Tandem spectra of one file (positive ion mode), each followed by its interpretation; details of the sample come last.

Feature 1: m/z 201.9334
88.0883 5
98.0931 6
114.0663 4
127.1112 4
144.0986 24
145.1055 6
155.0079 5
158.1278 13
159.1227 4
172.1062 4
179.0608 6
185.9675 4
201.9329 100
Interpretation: No confident formula. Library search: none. Eluted at 0.3 min.

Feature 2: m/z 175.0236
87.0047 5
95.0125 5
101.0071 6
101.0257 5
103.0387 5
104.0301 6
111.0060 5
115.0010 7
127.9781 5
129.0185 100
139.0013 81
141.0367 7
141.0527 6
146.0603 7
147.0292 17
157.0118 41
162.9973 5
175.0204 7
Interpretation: Ion formula C6H7O6+; adduct and structure open. This scan alone may not settle the call. Eluted at 0.4 min.

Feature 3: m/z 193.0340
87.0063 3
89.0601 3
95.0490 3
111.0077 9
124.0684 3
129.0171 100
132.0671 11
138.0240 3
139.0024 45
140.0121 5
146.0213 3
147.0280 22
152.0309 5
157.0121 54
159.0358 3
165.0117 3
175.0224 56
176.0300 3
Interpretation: Ion formula C6H9O7+; adduct and structure open. This scan alone may not settle the call. Eluted at 0.4 min.

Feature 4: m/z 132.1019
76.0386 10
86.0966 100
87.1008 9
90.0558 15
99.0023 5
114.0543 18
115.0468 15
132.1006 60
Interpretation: Precursor loses C3H6 to 90.0558, CH2O2 to 86.0966. Ranked ion formulas (unconfirmed): C6H14NO2+ (56% of fragment height). Top candidate: [M+H]+ of C6H13NO2. Under C6H14NO2+: fragment formulas: 90.0558 C3H8NO2+, 86.0966 C5H12N+, 76.0386 C2H6NO2+. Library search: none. Eluted at 0.4 min.

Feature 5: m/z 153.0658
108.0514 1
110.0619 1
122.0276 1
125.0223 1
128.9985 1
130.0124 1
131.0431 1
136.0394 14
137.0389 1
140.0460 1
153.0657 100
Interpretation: [M+H]+ of C7H8N2O2; best candidate, uncertain: N1-Methyl-4-pyridone-3-carboxamide, Cn1ccc(=O)c(C(N)=O)c1. Likely class: Pyridines and derivatives. Eluted at 0.6 min.
Assigned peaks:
- 136.0394 C7H6NO2+ loss of NH3
- 153.0657 C7H9N2O2+ (precursor)
Candidates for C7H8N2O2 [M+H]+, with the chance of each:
- N1-Methyl-4-pyridone-3-carboxamide, Cn1ccc(=O)c(C(N)=O)c1 (61%)
- 2-methyl-4-oxo-3H-pyridine-5-carboxamide, CC1=NC=C(C(N)=O)C(=O)C1 (8%)
- not listed (31%)

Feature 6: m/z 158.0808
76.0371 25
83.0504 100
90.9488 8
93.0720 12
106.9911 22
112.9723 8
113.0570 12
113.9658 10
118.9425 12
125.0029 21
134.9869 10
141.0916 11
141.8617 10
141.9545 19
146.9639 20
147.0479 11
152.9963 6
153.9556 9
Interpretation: Ion formula probably C7H12NO3+. Some main peaks are unassigned, so the spectrum may be mixed. Eluted at 1.6 min.

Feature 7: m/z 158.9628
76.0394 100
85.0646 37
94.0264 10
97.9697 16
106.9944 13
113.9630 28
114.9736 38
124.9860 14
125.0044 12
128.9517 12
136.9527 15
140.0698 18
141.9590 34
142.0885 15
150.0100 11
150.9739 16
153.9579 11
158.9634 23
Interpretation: Precursor loses CH2O to 128.9517, CO2 to 114.9736. No confident formula. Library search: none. Eluted at 2.1 min.

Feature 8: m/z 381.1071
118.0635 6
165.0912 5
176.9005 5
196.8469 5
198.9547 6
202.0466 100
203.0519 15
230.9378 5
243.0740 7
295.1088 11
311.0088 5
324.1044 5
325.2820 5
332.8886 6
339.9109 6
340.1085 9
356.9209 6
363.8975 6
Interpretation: [2M+Na]+ of C9H9NO3; best candidate, uncertain: Hippuric acid, O=C(O)CNC(=O)c1ccccc1. Another ion of the same compound would help confirm this. Eluted at 2.4 min.
Assigned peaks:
- 118.0635 C6H9NNa+
- 165.0912 C10H13O2+
- 202.0466 C9H9NNaO3+
- 243.0740 C11H12N2NaO3+
- 295.1088 C17H15N2O3+ loss of CH3NaO3

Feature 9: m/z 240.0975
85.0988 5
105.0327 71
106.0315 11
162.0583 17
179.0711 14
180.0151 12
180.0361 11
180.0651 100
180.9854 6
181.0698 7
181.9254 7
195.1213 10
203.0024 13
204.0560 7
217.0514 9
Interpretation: Ranked ion formulas (unconfirmed): C10H14N3O4+ (38% of fragment height). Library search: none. Eluted at 2.8 min.

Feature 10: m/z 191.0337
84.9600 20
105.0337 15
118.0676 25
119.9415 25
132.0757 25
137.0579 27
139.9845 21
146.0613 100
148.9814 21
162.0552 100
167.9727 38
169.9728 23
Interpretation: Ion formula probably C10H7O4+. Another ion of the same compound would help confirm this. Eluted at 2.8 min.

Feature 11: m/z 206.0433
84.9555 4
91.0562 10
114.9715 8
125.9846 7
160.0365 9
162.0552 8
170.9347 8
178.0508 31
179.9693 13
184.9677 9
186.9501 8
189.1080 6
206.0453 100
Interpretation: Ion formula C10H8NO4+; adduct and structure open. This scan alone may not settle the call. Eluted at 2.9 min.

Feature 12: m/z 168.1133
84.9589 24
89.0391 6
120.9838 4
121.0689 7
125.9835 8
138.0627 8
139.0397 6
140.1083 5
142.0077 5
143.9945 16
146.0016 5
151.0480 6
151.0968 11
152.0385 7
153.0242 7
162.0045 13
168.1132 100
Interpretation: No confident formula. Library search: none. Eluted at 2.9 min.

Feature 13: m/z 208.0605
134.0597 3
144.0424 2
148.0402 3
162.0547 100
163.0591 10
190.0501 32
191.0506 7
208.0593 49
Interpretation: C10H10NO4+; most likely C10H9NO4 as [M+H]+. No structure assigned. This scan alone may not settle the call. Eluted at 3.1 min.
Assigned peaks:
- 162.0547 C9H8NO2+ loss of CH2O2
- 190.0501 C10H8NO3+ loss of H2O
- 208.0593 C10H10NO4+ (precursor)

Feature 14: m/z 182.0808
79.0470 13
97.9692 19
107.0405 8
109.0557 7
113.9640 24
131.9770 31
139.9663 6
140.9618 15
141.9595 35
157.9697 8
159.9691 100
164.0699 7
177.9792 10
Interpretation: Likely inorganic or metal-containing ion. Eluted at 3.1 min.

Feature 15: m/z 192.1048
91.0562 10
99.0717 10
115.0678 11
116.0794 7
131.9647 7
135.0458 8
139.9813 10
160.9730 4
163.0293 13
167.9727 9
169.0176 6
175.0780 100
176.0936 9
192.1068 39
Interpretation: Ion formula probably C8H18NO2S+. This scan alone may not settle the call. Eluted at 3.1 min.
Assigned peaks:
- 175.0780 C8H15O2S+ loss of NH3
- 192.1068 C8H18NO2S+ (precursor)

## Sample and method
Organism or sample type: Mus musculus
Acquired on: maXis
Study design: Metabolomics of a mouse model of autism induced by maternal immune stimulation (poly I:C) in pregnant mice, with offspring or dams carrying or not Streptococcus colonization. Many tissues and biofluids (feces, brain, liver, placenta, intestine, serum, urine) were sampled.
Treatment: saline, Streptococcus
Material: urine
Title: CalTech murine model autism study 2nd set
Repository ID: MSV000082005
